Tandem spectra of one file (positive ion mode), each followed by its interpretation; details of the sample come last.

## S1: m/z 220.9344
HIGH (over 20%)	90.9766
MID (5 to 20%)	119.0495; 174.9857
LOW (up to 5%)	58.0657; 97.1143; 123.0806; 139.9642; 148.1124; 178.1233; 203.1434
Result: Reads as inorganic or metal-containing ion. This scan alone may not settle the call. Retention time: 197 s.

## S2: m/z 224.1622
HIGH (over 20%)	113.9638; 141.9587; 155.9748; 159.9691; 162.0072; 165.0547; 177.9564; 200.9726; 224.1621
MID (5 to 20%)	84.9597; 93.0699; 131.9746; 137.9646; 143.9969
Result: Reads as inorganic or metal-containing ion. This scan alone may not settle the call. Retention time: 198 s.

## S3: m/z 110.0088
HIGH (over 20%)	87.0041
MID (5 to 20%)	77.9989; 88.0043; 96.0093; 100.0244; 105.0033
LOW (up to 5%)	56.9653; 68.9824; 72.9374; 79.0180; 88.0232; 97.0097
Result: Probably not a sample metabolite as such: magnesium adduct ion, MgC3H4NO2+. Retention time: 199 s.

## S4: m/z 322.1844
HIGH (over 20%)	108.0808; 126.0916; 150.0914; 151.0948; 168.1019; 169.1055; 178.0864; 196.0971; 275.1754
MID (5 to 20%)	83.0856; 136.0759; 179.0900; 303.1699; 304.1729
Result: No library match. Formula: undetermined. Small ions: 150.0914 C9H12NO+, 136.0759 C8H10NO+, 126.0916 C7H12NO+, 108.0808 C7H10N+, 83.0856 C6H11+. Retention time: 200 s.

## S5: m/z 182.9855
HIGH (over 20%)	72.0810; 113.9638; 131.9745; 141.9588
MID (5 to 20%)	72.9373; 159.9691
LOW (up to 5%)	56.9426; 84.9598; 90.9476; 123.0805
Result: Reads as inorganic or metal-containing ion. Retention time: 200 s.

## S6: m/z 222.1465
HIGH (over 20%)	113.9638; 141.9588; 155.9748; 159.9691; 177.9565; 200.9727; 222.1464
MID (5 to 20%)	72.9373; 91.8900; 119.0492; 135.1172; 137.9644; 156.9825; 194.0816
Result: The ion is C11H21NNaO2+. This ion alone may not settle the call. Much of the strong signal is not assigned to this ion. Retention time: 206 s.

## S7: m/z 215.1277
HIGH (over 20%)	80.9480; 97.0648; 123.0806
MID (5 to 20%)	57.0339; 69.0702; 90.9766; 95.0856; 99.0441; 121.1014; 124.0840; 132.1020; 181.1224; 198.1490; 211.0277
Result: Likely formula C11H18O4 ([M+H]+, ion C11H19O4+). Retention time: 206 s.
Ranked candidates for C11H18O4 [M+H]+: 0.13 COC1OC2(C)CC3CCCCC31OO2; 0.87 other
Annotated peaks: 57.0339: C3H5O+; 69.0702: C5H9+; 95.0856: C7H11+; 97.0648: C6H9O+; 99.0441: C5H7O2+; 121.1014: C9H13+ (C2H6O4 lost); 123.0806: C8H11O+ (C3H8O3 lost)

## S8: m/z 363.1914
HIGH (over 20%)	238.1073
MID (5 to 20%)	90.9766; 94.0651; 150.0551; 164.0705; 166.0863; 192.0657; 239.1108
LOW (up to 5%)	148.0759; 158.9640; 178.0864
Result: Ion formula probably C19H27N2O5+. Retention time: 207 s.
Annotated peaks: 94.0651: C6H8N+; 150.0551: C8H8NO2+; 164.0705: C9H10NO2+; 166.0863: C9H12NO2+; 192.0657: C10H10NO3+; 238.1073: C12H16NO4+

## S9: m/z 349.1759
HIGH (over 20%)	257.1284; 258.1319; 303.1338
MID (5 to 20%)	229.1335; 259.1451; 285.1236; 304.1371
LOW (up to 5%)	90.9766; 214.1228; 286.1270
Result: Likely formula C18H24N2O5 ([M+H]+, ion C18H25N2O5+). Retention time: 207 s.
Annotated peaks: 229.1335: C14H17N2O+; 257.1284: C15H17N2O2+ (C3H8O3 lost); 259.1451: C15H19N2O2+ (C3H6O3 lost); 285.1236: C16H17N2O3+ (C2H8O2 lost); 303.1338: C16H19N2O4+ (C2H6O lost)

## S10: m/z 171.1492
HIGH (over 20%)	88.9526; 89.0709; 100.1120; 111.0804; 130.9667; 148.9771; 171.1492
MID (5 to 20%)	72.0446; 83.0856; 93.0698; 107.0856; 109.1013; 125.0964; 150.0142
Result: Ion formula probably C9H19N2O+. Retention time: 208 s.
Annotated peaks: 72.0446: C3H6NO+ (C6H13N lost); 83.0856: C6H11+ (C3H8N2O lost); 89.0709: C3H9N2O+ (C6H10 lost); 93.0698: C7H9+ (C2H10N2O lost); 100.1120: C6H14N+ (C3H5NO lost); 107.0856: C8H11+ (CH8N2O lost); 109.1013: C8H13+ (CH6N2O lost); 111.0804: C7H11O+ (C2H8N2 lost); 125.0964: C8H13O+ (CH6N2 lost); 171.1492: C9H19N2O+ precursor

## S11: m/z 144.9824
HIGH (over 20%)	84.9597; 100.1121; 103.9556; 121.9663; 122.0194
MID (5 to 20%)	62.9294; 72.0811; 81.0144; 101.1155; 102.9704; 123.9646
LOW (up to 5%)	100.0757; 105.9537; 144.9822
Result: Reads as inorganic or metal-containing ion. Retention time: 209 s.

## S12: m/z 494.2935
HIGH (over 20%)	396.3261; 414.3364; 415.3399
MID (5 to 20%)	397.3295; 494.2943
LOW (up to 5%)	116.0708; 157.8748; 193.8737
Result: Likely formula C27H43NO5S ([M+H]+, ion C27H44NO5S+). Retention time: 210 s.
Annotated peaks: 396.3261: C27H42NO+ (H2O4S lost); 414.3364: C27H44NO2+ (SO3 lost); 494.2943: C27H44NO5S+ precursor

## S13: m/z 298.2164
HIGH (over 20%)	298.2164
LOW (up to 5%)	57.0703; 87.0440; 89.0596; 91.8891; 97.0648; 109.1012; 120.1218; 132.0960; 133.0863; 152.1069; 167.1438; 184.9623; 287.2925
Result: Ion formula probably C20H28NO+. Retention time: 212 s.

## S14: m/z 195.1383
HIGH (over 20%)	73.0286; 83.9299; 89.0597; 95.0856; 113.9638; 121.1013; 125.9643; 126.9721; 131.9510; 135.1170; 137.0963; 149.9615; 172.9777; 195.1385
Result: Likely formula C12H18O2 ([M+H]+, ion C12H19O2+). Retention time: 214 s.
Annotated peaks: 73.0286: C3H5O2+; 95.0856: C7H11+; 121.1013: C9H13+ (C3H6O2 lost); 135.1170: C10H15+ (C2H4O2 lost); 137.0963: C9H13O+ (C3H6O lost); 195.1385: C12H19O2+ precursor

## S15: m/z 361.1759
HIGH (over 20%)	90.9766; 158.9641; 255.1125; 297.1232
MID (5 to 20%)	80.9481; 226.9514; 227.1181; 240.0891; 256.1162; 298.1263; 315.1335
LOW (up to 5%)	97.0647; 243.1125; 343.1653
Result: Ion formula probably C19H25N2O5+. Retention time: 214 s.

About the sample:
Source: Homo sapiens
Mass spectrometer: Q Exactive
Study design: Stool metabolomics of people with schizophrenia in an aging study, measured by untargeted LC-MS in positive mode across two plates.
Method: positive mode, Q Exactive
Material: stool
Clinical group: schizophrenia
Project: Schizophrenia and aging study
